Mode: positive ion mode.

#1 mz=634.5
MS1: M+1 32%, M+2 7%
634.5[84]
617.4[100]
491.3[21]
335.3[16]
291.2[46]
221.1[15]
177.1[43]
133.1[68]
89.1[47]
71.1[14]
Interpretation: Ion formula probably C34H69NO7P+. This spectrum alone may not be enough to confirm it. Confidence 0.65. Retention time: 0.7 min.

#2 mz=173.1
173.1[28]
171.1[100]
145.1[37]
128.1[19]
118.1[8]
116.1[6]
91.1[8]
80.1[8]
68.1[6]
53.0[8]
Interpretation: Ion formula probably C6H14NaO4+. This spectrum alone may not be enough to confirm it. Retention time: 0.7 min.

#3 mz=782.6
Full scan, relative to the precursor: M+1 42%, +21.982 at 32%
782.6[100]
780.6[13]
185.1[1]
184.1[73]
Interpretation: Ion formula probably C45H85NO7P+. This scan alone may not settle the call. Retention time: 0.8 min.

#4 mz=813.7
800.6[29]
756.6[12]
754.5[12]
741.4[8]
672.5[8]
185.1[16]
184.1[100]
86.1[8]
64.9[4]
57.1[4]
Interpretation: Tentatively the lipid SM 42:3;O2 (C47H91N2O6P, [M+H]+). What was isolated is the M+2 isotope of that ion. Confidence 0.61. Retention time: 0.8 min.

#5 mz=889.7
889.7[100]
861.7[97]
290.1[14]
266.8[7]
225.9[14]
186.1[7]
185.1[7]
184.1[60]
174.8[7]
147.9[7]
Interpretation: Ion formula probably C53H95NO7P+. Retention time: 0.8 min.

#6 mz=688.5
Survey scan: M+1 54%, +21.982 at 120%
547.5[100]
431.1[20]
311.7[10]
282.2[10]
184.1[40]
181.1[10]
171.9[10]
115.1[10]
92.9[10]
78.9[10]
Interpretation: Ion formula probably C38H75NO7P+. This scan alone may not settle the call. Confidence 0.72. Retention time: 1.1 min.

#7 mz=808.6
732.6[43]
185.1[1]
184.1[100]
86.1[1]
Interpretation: Ion formula probably C42H83NO11P+. This scan alone may not settle the call. Confidence 0.62. Retention time: 1.2 min.
Possible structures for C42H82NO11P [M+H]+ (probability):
CCCCCCCCCCCCCCCC(=O)OCC(COP(=O)([O-])OCC[N+](C)(C)C)OC(=O)CCCCCCCC1OOC(CCCCCCCC)O1 (28%)
something else (72%)

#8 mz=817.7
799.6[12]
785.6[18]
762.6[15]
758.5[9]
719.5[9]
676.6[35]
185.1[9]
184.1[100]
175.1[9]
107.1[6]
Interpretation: Ion formula probably C46H94N2O7P+. Retention time: 1.5 min.

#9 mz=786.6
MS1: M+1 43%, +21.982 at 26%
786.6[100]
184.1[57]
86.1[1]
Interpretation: Ion formula probably C45H89NO7P+. Retention time: 1.7 min.

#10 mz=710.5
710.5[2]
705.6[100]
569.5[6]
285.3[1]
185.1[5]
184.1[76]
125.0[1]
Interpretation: Ion formula probably C40H73NO7P+. Retention time: 1.8 min.

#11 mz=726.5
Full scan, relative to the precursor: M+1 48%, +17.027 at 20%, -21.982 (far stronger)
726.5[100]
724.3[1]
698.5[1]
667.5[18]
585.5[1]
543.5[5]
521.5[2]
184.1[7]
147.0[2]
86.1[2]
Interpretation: Ion formula probably C41H77NO7P+. This spectrum alone may not be enough to confirm it. Retention time: 1.8 min.

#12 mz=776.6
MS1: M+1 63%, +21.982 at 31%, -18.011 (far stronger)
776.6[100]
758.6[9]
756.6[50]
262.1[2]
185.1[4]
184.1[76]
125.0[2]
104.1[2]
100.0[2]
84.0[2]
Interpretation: Ion formula probably C43H87NO8P+. This scan alone may not settle the call. Confidence 0.72. Retention time: 2.0 min.

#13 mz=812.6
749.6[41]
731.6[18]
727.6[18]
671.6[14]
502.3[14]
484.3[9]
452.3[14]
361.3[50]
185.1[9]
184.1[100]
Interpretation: Ion formula probably C46H87NO8P+. Confidence 0.51. Retention time: 2.0 min.

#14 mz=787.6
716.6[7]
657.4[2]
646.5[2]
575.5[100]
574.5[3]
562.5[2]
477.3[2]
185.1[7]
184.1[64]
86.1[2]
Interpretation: Ion formula probably C43H82N2O8P+. What was isolated is the M+2 isotope of that ion. Confidence 0.51. Retention time: 2.2 min.

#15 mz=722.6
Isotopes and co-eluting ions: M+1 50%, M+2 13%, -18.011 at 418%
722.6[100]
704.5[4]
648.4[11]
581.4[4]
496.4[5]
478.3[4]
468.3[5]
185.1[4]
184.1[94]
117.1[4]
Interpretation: Ion formula probably C39H79NO8P+. What was isolated is the M+2 isotope of that ion. Retention time: 2.4 min.

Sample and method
Source: Homo sapiens
MS platform: ABI Sciex 6600 TripleTOF
This injection: material: breast cancer cells; genotype: wild type; strain: MCF-7; chromatography: Reversed phase; ACQUITY UPLC BEH Amide (100 x 2.1mm,1.7um)
Study: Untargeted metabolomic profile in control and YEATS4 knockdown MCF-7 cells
